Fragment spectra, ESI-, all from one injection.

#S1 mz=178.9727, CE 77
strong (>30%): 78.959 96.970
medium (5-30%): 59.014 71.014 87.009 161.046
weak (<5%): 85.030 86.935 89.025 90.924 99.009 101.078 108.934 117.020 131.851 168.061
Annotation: Probably not a sample metabolite as such: salt cluster ion, C2H5O6PNa-. The spectrum may be mixed. RT = 499 s

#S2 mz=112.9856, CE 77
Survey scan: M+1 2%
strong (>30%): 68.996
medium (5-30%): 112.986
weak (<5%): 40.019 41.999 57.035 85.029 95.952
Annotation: Likely Trifluoroacetic acid, O=C(O)C(F)(F)F (C2HF3O2, [M-H]-). Class: Carboxylic acids and derivatives. RT = 499 s.
Ranked candidates for C2HF3O2 [M-H]-: 81% Trifluoroacetic acid, O=C(O)C(F)(F)F; 19% none of these
Peaks: m/z 68.996 CF3- (loss of CO2); m/z 112.986 precursor

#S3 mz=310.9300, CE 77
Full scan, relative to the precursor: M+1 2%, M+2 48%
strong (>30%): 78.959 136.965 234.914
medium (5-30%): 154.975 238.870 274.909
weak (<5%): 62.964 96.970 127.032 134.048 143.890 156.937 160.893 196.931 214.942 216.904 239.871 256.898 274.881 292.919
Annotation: Reads as inorganic or metal-containing ion. RT = 501 s

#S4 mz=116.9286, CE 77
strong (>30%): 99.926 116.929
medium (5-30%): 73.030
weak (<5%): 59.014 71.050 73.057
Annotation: No confident formula. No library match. RT = 500 s

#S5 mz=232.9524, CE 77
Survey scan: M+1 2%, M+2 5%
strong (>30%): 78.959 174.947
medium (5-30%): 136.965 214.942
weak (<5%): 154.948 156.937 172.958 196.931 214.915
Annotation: Reads as inorganic or metal-containing ion. RT = 500 s

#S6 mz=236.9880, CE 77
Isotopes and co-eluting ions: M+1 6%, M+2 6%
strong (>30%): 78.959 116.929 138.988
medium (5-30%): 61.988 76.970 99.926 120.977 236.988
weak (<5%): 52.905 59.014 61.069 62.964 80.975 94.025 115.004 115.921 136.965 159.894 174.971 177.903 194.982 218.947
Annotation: Reads as inorganic or metal-containing ion. RT = 501 s

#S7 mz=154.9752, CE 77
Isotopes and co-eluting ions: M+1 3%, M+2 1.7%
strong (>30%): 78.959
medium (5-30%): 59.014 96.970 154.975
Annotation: Likely 2-Phosphoglycolic Acid, O=C(O)COP(=O)(O)O (C2H5O6P, [M-H]-). Class: Organic phosphoric acids and derivatives. RT = 500 s.
Ranked candidates for C2H5O6P [M-H]-: 82% 2-Phosphoglycolic Acid, O=C(O)COP(=O)(O)O; 18% none of these
Peaks: m/z 59.014 C2H3O2- acetate or sugar cross-ring ion; m/z 78.959 O3P- metaphosphate; m/z 96.970 H2O4P- dihydrogen phosphate; m/z 154.975 precursor

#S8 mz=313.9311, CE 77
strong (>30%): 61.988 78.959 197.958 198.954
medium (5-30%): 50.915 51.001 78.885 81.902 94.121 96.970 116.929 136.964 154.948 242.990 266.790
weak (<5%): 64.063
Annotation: Reads as inorganic or metal-containing ion. RT = 500 s

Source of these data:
Species: Mus musculus
MS platform: Thermo orbitrap exploris 240
Study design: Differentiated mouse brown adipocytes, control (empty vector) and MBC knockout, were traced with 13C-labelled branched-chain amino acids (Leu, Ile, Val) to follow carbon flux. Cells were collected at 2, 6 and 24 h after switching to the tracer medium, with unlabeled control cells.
Genotype: MBC knockout
Material: differentiated brown adipocytes
Treatment: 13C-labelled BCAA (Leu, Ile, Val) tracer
Time: 6 h
This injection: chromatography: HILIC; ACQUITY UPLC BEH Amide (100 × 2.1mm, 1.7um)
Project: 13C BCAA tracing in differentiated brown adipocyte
